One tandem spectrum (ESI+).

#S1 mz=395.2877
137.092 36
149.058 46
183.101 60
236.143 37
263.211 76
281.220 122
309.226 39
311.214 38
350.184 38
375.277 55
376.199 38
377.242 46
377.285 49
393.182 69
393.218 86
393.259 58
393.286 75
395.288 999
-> No formula scored well. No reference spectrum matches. Observed at 4.2 min.

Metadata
Source given for the study: environmental samples
MS platform: maXis
Treatment: cadaver decomposition
Material: soil swab near human cadaver
Method: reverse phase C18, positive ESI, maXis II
Setting: semi-arid steppe facility
Project: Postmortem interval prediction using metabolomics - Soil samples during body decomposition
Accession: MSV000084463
